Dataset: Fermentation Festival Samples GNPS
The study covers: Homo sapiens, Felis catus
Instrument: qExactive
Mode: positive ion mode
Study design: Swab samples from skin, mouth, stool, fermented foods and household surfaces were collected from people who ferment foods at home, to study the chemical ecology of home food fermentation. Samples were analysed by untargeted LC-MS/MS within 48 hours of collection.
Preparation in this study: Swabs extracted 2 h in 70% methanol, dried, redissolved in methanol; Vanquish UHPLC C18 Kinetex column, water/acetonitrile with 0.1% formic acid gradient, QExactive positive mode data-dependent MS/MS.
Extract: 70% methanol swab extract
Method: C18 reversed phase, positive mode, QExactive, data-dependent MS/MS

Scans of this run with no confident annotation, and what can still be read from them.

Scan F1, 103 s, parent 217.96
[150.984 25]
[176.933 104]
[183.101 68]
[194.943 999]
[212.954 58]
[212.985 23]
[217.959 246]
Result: Reads as inorganic or metal-containing ion.

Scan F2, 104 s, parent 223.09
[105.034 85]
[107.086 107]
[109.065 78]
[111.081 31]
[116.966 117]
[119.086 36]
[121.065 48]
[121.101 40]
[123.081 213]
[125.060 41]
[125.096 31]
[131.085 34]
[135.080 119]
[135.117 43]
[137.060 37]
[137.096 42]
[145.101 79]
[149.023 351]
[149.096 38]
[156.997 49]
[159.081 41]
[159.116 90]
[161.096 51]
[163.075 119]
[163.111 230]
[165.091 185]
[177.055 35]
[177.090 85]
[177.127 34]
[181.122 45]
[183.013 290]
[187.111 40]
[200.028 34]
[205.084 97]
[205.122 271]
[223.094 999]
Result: Low-mass fragments fit 163.111 C11H15O+, 159.116 C12H15+, 149.096 C10H13O+, 145.101 C11H13+, 137.096 C9H13O+, 135.117 C10H15+, 135.080 C9H11O+, 131.085 C10H11+, 123.081 C8H11O+, 121.065 C8H9O+, 119.086 C9H11+, 111.081 C7H11O+, 109.065 C7H9O+, 107.086 C8H11+.

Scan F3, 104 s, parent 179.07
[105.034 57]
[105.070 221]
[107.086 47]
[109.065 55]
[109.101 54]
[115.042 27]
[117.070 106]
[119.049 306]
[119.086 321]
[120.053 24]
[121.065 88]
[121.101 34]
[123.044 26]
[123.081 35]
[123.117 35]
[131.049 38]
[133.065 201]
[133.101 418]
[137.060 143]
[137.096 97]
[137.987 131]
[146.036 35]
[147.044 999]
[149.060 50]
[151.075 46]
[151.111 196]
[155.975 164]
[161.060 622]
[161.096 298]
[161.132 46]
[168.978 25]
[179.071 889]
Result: Low-mass fragments fit 121.065 C8H9O+, 119.086 C9H11+, 117.070 C9H9+, 109.065 C7H9O+, 105.070 C8H9+.

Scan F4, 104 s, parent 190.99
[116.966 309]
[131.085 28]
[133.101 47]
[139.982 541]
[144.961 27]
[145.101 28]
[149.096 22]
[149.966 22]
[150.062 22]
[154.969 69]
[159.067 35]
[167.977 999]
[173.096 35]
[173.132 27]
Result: Reads as inorganic or metal-containing ion.

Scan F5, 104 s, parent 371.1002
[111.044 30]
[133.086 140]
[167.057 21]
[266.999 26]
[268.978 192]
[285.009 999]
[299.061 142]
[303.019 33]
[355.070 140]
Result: Reads as siloxane background ion.

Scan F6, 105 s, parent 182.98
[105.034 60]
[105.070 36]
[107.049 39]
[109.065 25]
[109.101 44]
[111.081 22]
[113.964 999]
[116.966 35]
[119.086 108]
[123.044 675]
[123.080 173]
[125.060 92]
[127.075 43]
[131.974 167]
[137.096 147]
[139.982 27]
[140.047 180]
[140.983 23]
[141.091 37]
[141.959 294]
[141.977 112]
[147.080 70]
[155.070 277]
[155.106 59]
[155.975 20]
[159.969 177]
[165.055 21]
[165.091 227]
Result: No annotation.

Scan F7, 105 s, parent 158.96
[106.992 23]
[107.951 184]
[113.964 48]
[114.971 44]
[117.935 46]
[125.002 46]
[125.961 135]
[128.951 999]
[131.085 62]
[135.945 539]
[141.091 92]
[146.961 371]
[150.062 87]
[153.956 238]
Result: Reads as inorganic or metal-containing ion.

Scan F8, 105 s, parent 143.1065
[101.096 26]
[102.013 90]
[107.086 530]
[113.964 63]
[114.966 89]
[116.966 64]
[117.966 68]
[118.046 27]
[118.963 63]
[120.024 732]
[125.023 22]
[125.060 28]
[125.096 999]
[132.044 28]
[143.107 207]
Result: Low-mass fragments fit 125.096 C8H13O+.

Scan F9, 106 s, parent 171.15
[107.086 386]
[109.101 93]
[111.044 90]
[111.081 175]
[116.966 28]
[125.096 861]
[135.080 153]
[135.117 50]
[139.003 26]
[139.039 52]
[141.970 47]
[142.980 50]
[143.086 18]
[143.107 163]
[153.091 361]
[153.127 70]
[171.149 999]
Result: Low-mass fragments fit 125.096 C8H13O+, 111.081 C7H11O+, 109.101 C8H13+.

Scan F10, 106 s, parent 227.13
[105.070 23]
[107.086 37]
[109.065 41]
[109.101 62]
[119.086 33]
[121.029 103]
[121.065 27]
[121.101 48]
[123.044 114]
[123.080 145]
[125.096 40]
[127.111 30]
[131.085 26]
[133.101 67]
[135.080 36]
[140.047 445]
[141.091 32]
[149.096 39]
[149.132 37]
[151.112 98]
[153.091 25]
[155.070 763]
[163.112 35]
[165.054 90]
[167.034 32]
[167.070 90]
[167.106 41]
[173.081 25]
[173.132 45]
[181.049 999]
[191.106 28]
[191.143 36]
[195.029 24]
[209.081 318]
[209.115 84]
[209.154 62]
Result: Low-mass fragments fit 133.101 C10H13+, 109.101 C8H13+.

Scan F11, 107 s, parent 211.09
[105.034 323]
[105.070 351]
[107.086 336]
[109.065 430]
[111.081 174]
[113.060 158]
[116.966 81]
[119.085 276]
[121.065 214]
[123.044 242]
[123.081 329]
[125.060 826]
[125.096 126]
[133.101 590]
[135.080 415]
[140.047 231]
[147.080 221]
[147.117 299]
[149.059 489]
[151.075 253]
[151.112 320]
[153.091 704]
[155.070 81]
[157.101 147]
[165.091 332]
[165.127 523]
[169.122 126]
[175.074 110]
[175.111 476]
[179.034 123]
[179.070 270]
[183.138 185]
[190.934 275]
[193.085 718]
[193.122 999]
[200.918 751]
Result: Low-mass fragments fit 151.112 C10H15O+, 147.117 C11H15+, 135.080 C9H11O+, 133.101 C10H13+, 125.096 C8H13O+, 123.081 C8H11O+, 121.065 C8H9O+, 119.085 C9H11+, 111.081 C7H11O+, 109.065 C7H9O+, 107.086 C8H11+, 105.070 C8H9+.

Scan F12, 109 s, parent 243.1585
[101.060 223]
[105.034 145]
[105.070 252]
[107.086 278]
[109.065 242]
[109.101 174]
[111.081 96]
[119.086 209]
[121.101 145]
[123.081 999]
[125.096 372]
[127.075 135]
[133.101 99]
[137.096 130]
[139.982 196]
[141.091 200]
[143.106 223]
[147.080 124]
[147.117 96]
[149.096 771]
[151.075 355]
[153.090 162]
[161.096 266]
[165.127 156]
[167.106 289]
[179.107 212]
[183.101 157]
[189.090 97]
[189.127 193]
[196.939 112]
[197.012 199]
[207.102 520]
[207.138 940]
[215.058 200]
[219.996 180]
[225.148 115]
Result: Low-mass fragments fit 165.127 C11H17O+, 143.106 C8H15O2+, 141.091 C8H13O2+, 137.096 C9H13O+, 127.075 C7H11O2+, 125.096 C8H13O+, 123.081 C8H11O+, 111.081 C7H11O+, 109.101 C8H13+, 109.065 C7H9O+, 107.086 C8H11+, 101.060 C5H9O2+.

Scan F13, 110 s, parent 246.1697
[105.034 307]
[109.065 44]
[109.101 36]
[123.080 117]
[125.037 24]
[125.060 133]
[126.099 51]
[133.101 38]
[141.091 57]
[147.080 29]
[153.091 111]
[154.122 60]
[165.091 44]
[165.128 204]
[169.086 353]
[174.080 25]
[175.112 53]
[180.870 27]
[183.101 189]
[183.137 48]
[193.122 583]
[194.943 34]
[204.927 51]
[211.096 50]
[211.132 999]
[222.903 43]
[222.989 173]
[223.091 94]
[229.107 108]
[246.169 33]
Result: Low-mass fragments fit 154.122 C9H16NO+, 141.091 C8H13O2+.

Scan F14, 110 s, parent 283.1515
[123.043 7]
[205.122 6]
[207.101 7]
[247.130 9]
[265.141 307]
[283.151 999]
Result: Not annotated.

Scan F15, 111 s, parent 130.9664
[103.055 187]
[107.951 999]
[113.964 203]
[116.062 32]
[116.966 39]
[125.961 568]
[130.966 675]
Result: Reads as inorganic or metal-containing ion.

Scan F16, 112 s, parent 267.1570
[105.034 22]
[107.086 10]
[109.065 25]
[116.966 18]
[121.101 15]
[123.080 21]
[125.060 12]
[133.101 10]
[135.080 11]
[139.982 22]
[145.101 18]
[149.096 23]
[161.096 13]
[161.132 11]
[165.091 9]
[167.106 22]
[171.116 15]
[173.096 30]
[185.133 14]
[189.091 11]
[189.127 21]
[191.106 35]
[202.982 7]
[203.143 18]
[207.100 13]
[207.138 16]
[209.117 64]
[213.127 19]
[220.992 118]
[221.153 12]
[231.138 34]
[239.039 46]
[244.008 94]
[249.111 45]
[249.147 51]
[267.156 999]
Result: Low-mass fragments fit 161.132 C12H17+, 135.080 C9H11O+, 133.101 C10H13+.
